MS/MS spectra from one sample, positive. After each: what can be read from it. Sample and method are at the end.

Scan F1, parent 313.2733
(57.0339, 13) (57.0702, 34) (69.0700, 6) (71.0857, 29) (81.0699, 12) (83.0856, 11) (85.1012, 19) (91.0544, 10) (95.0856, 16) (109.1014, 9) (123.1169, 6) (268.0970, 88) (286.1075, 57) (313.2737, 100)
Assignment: Composition C19H37O3+; not identified further. Estimated probability 1.00. Retention time: 9.5 min.
Peak assignments: 57.0339 C3H5O+; 57.0702 C4H9+; 69.0700 C5H9+; 71.0857 C5H11+; 81.0699 C6H9+; 83.0856 C6H11+; 85.1012 C6H13+; 91.0544 C7H7+; 95.0856 C7H11+; 109.1014 C8H13+; 123.1169 C9H15+; 313.2737 C19H37O3+ (precursor)

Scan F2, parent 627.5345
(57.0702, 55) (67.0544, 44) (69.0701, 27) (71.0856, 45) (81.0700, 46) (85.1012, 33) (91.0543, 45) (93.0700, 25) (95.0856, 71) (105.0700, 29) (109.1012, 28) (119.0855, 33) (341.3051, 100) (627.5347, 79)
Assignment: Ion formula probably C41H71O4+. Estimated probability 0.51. Retention time: 9.5 min.
Peak assignments: 57.0702 C4H9+; 67.0544 C5H7+; 69.0701 C5H9+; 71.0856 C5H11+; 81.0700 C6H9+; 85.1012 C6H13+; 91.0543 C7H7+; 93.0700 C7H9+; 95.0856 C7H11+; 105.0700 C8H9+; 109.1012 C8H13+; 119.0855 C9H11+; 341.3051 C21H41O3+; 627.5347 C41H71O4+ (precursor)

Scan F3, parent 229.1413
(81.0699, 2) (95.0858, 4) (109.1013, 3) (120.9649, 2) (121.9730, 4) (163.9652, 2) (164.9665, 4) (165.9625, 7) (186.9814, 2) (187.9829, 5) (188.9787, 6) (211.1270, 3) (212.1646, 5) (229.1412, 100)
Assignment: Ion formula probably C10H22NaO4+. May be an in-source fragment. Retention time: 9.5 min.

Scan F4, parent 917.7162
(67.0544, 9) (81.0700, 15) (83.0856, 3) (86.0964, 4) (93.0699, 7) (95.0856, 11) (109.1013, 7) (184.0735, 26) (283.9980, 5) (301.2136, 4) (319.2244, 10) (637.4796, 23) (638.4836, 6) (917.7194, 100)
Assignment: Low-mass fragments fit 109.1013 C8H13+, 95.0856 C7H11+, 93.0699 C7H9+, 86.0964 C5H12N+, 83.0856 C6H11+, 81.0700 C6H9+, 67.0544 C5H7+. Retention time: 9.6 min.

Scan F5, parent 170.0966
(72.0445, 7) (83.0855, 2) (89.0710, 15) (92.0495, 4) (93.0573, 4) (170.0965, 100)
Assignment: Composition C12H12N+; not identified further. Retention time: 9.6 min.

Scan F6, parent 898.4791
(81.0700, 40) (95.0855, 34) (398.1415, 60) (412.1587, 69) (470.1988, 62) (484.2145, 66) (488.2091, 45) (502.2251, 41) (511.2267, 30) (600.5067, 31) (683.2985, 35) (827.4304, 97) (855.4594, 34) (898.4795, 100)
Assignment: Low-mass fragments fit 95.0855 C7H11+, 81.0700 C6H9+. Retention time: 9.6 min.

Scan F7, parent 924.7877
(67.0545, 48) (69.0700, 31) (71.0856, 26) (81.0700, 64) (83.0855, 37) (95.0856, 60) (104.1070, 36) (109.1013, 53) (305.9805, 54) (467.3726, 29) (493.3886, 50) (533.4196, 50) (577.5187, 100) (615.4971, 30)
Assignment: Ion formula probably C55H106NO9+. This ion alone may not settle the call. Estimated probability 0.56. Retention time: 9.6 min.
Peak assignments: 67.0545 C5H7+; 69.0700 C5H9+; 71.0856 C5H11+; 81.0700 C6H9+; 83.0855 C6H11+; 95.0856 C7H11+; 104.1070 C5H14NO+; 109.1013 C8H13+; 467.3726 C28H51O5+; 493.3886 C30H53O5+; 577.5187 C37H69O4+

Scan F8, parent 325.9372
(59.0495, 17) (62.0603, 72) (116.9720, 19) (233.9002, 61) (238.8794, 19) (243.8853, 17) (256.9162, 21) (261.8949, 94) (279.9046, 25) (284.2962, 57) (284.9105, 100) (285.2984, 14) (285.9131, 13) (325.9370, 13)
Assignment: Likely inorganic or metal-containing ion. Estimated probability 0.80. Retention time: 9.6 min.

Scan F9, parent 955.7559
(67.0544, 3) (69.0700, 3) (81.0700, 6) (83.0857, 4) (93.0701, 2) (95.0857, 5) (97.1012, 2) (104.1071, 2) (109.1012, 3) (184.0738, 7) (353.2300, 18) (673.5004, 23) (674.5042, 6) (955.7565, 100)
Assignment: Ion formula probably C57H104NaO9+. Retention time: 9.6 min.
Peak assignments: 67.0544 C5H7+; 69.0700 C5H9+; 81.0700 C6H9+; 83.0857 C6H11+; 93.0701 C7H9+; 95.0857 C7H11+; 97.1012 C7H13+; 109.1012 C8H13+; 184.0738 C9H12O4+•; 353.2300 C18H34NaO5+; 673.5004 C39H70NaO7+; 955.7565 C57H104NaO9+ (precursor)

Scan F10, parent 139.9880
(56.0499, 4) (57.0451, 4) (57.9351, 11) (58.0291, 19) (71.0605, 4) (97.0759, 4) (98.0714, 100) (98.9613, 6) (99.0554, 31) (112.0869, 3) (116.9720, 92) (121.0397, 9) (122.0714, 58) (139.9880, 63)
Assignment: No annotation. Retention time: 9.6 min.

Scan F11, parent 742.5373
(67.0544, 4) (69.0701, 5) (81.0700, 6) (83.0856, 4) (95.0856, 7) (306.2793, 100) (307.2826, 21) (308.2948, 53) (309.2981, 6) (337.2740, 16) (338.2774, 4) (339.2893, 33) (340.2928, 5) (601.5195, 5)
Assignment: [M+H]+ of C41H76NO8P; a weak lead is LNAPE 18:1/N-18:2, CCCCCC=CCC=CCCCCCCCC(=O)NCCOP(=O)(O)OCC(O)COC(=O)CCCCCCCC=CCCCCCCCC or something close to it. Estimated probability 0.56. Retention time: 9.6 min.
Peak assignments: 67.0544 C5H7+; 69.0701 C5H9+; 81.0700 C6H9+; 83.0856 C6H11+; 95.0856 C7H11+; 306.2793 C20H36NO+; 308.2948 C20H38NO+; 337.2740 C21H37O3+; 339.2893 C21H39O3+; 601.5195 C39H69O4+
Possible structures for C41H76NO8P [M+H]+ (probability): LNAPE 18:1/N-18:2, CCCCCC=CCC=CCCCCCCCC(=O)NCCOP(=O)(O)OCC(O)COC(=O)CCCCCCCC=CCCCCCCCC 0.56; other 0.44

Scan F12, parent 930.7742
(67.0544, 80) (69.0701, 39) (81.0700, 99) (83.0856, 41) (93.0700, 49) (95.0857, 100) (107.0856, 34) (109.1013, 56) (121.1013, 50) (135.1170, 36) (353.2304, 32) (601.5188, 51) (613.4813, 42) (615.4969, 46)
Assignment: Ion C57H104NO8+, likely [M+NH4]+ of C57H100O8; structure open. Estimated probability 0.86. Retention time: 9.6 min.
Peak assignments: 67.0544 C5H7+; 69.0701 C5H9+; 81.0700 C6H9+; 83.0856 C6H11+; 93.0700 C7H9+; 95.0857 C7H11+; 107.0856 C8H11+; 109.1013 C8H13+; 121.1013 C9H13+; 135.1170 C10H15+; 601.5188 C39H69O4+; 613.4813 C39H65O5+; 615.4969 C39H67O5+

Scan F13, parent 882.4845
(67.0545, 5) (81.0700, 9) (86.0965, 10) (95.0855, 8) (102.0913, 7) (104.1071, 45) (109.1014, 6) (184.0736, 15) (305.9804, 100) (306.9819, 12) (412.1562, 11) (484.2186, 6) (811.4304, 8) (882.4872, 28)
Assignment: Low-mass fragments fit 109.1014 C8H13+, 104.1071 C5H14NO+, 102.0913 C5H12NO+, 95.0855 C7H11+, 86.0965 C5H12N+, 81.0700 C6H9+. Often a marker: 104.1071 (choline); isomers are possible. Retention time: 9.6 min.

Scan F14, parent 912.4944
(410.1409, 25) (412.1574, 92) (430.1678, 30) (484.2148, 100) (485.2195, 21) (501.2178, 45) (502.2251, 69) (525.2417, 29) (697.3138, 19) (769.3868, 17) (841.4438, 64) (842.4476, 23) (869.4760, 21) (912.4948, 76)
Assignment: No annotation. Retention time: 9.6 min.

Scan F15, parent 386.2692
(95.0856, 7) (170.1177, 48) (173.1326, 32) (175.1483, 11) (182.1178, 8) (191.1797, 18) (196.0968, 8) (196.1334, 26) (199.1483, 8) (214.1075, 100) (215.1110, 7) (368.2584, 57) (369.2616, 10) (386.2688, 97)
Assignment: Ion C24H36NO3+, likely [M+H]+ of C24H35NO3; structure open. Estimated probability 0.92. Retention time: 9.7 min.
Peak assignments: 95.0856 C7H11+; 170.1177 C9H16NO2+; 173.1326 C13H17+; 175.1483 C13H19+; 182.1178 C10H16NO2+; 191.1797 C14H23+; 196.0968 C10H14NO3+; 196.1334 C11H18NO2+; 199.1483 C15H19+; 368.2584 C24H34NO2+; 386.2688 C24H36NO3+ (precursor)

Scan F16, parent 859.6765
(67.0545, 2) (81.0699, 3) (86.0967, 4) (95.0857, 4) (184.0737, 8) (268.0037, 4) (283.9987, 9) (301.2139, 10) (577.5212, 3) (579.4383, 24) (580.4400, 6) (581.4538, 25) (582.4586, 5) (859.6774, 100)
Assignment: Low-mass fragments fit 95.0857 C7H11+, 86.0967 C5H12N+, 81.0699 C6H9+, 67.0545 C5H7+. Retention time: 9.7 min.

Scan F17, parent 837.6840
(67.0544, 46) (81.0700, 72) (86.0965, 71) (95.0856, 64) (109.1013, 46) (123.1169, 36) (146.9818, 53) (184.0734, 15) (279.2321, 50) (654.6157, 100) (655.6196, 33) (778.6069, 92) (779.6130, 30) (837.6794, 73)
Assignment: Ion C47H95N2NaO6P+, likely [M+Na]+ of C47H95N2O6P; structure open. A better scan would help confirm this. Estimated probability 0.74. Retention time: 9.7 min.
Peak assignments: 67.0544 C5H7+; 81.0700 C6H9+; 86.0965 C5H12N+; 95.0856 C7H11+; 109.1013 C8H13+; 123.1169 C9H15+; 146.9818 C2H5NaO4P+; 279.2321 C18H31O2+; 654.6157 C42H81NNaO2+; 778.6069 C44H86NNaO6P+; 837.6794 C47H95N2NaO6P+ (precursor)

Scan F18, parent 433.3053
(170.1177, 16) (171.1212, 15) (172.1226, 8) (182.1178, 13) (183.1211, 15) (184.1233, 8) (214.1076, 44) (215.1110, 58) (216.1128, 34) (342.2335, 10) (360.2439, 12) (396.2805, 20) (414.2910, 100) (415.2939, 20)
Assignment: Low-mass fragments fit 170.1177 C9H16NO2+. Retention time: 9.7 min.

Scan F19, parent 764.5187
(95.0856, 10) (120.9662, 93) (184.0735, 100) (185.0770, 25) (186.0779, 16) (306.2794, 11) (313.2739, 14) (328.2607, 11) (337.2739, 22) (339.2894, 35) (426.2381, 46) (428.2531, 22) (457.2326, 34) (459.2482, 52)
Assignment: Ion formula probably C41H76NNaO8P+. Likely class: Glycerophospholipids. This ion alone may not settle the call. Estimated probability 0.89. Retention time: 9.7 min.
Peak assignments: 95.0856 C7H11+; 306.2794 C20H36NO+; 313.2739 C19H37O3+; 328.2607 C20H35NNaO+; 337.2739 C21H37O3+; 339.2894 C21H39O3+; 426.2381 C20H38NNaO5P+; 428.2531 C20H40NNaO5P+; 457.2326 C21H39NaO7P+; 459.2482 C21H41NaO7P+

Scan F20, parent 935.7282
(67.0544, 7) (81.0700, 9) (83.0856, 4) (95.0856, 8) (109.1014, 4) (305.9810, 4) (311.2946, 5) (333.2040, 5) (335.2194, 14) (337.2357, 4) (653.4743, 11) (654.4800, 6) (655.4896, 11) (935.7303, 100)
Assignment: Ion formula probably C57H100NaO8+. Retention time: 9.7 min.
Peak assignments: 67.0544 C5H7+; 81.0700 C6H9+; 83.0856 C6H11+; 95.0856 C7H11+; 109.1014 C8H13+; 311.2946 C20H39O2+; 333.2040 C18H30NaO4+; 335.2194 C18H32NaO4+; 337.2357 C18H34NaO4+; 653.4743 C39H66NaO6+; 655.4896 C39H68NaO6+; 935.7303 C57H100NaO8+ (precursor)

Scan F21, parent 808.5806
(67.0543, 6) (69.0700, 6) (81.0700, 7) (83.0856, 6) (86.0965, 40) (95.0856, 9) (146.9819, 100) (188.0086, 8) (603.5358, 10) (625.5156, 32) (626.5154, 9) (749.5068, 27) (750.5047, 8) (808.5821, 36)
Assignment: Ion C44H84NNaO8P+, likely [M+Na]+ of C44H84NO8P; structure open. Likely class: Glycerophospholipids. Estimated probability 0.82. Retention time: 9.7 min.
Peak assignments: 67.0543 C5H7+; 69.0700 C5H9+; 81.0700 C6H9+; 83.0856 C6H11+; 86.0965 C5H12N+; 95.0856 C7H11+; 146.9819 C2H5NaO4P+; 188.0086 C4H8NNaO4P+; 603.5358 C39H71O4+; 749.5068 C41H75NaO8P+; 750.5047 C40H74NNaO8P+; 808.5821 C44H84NNaO8P+ (precursor)

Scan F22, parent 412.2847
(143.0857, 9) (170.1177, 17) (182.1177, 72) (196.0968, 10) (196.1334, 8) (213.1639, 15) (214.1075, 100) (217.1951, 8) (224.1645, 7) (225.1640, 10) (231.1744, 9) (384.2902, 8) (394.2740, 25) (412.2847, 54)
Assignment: Composition C26H38NO3+; not identified further. Estimated probability 0.99. Retention time: 9.7 min.
Peak assignments: 143.0857 C11H11+; 170.1177 C9H16NO2+; 182.1177 C10H16NO2+; 196.0968 C10H14NO3+; 196.1334 C11H18NO2+; 213.1639 C16H21+; 217.1951 C16H25+; 224.1645 C13H22NO2+; 225.1640 C17H21+; 231.1744 C16H23O+; 384.2902 C25H38NO2+; 394.2740 C26H36NO2+; 412.2847 C26H38NO3+ (precursor)

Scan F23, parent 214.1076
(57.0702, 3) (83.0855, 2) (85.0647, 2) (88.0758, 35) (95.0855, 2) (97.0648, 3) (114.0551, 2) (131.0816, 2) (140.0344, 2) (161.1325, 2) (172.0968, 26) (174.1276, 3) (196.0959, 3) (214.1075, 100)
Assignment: Ion formula probably C10H16NO4+. Estimated probability 0.63. Retention time: 9.7 min.
Peak assignments: 57.0702 C4H9+; 83.0855 C6H11+; 85.0647 C5H9O+; 88.0758 C4H10NO+; 95.0855 C7H11+; 97.0648 C6H9O+; 114.0551 C5H8NO2+; 140.0344 C6H6NO3+; 172.0968 C8H14NO3+; 214.1075 C10H16NO4+ (precursor)

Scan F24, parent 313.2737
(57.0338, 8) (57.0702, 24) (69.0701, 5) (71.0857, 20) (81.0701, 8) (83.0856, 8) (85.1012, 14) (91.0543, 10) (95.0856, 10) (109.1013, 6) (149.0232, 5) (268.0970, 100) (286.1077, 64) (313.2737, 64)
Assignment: Composition C19H37O3+; not identified further. Some main peaks are unassigned, so the spectrum may be mixed. Retention time: 9.7 min.

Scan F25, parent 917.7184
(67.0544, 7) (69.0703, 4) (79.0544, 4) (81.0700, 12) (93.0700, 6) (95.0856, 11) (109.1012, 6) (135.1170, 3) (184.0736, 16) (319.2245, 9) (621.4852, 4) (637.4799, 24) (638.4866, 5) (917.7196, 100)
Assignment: Low-mass fragments fit 135.1170 C10H15+, 109.1012 C8H13+, 95.0856 C7H11+, 93.0700 C7H9+, 81.0700 C6H9+, 79.0544 C6H7+, 69.0703 C5H9+, 67.0544 C5H7+. Retention time: 9.8 min.

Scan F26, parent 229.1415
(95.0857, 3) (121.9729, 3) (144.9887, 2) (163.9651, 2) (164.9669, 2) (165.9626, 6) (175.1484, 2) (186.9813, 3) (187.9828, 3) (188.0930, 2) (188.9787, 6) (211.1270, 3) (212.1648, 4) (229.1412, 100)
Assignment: No confident match or formula. Retention time: 9.8 min.

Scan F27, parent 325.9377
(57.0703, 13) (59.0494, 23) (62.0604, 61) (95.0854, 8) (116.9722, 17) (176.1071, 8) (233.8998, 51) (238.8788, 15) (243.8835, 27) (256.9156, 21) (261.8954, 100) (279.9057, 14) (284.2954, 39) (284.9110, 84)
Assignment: Likely inorganic or metal-containing ion. Estimated probability 0.80. Retention time: 9.8 min.

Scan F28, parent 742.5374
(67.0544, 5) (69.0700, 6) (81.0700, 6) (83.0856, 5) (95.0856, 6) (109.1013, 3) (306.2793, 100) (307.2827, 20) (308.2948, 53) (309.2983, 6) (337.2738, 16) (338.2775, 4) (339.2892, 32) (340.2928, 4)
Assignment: [M+H]+ of C41H76NO8P; a weak lead is LNAPE 18:1/N-18:2, CCCCCC=CCC=CCCCCCCCC(=O)NCCOP(=O)(O)OCC(O)COC(=O)CCCCCCCC=CCCCCCCCC or something close to it. Likely class: Glycerophospholipids. Estimated probability 0.56. Retention time: 9.8 min.
Peak assignments: 67.0544 C5H7+; 69.0700 C5H9+; 81.0700 C6H9+; 83.0856 C6H11+; 95.0856 C7H11+; 306.2793 C20H36NO+; 308.2948 C20H38NO+; 337.2738 C21H37O3+; 339.2892 C21H39O3+
Possible structures for C41H76NO8P [M+H]+ (probability): LNAPE 18:1/N-18:2, CCCCCC=CCC=CCCCCCCCC(=O)NCCOP(=O)(O)OCC(O)COC(=O)CCCCCCCC=CCCCCCCCC 0.56; other 0.44

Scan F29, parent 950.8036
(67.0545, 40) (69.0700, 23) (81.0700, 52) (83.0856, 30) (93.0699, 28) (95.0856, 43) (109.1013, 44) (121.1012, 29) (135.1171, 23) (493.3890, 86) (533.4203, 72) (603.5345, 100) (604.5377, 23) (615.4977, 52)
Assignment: Ion formula probably C57H108NO9+. Retention time: 9.8 min.
Peak assignments: 67.0545 C5H7+; 69.0700 C5H9+; 81.0700 C6H9+; 83.0856 C6H11+; 93.0699 C7H9+; 95.0856 C7H11+; 109.1013 C8H13+; 121.1012 C9H13+; 135.1171 C10H15+; 493.3890 C30H53O5+; 533.4203 C33H57O5+; 603.5345 C39H71O4+

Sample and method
Acquired on: Q Exactive
Study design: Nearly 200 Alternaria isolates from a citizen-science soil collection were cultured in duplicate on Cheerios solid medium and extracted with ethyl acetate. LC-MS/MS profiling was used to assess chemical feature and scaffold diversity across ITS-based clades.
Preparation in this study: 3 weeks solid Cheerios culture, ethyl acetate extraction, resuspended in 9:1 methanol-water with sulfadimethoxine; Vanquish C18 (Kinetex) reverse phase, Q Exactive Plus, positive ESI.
Run details: run type: standard; extract: ethyl acetate; method: C18 reverse phase, positive ESI, Q Exactive
Dataset: Chemical and Genetic Fungal Diversity
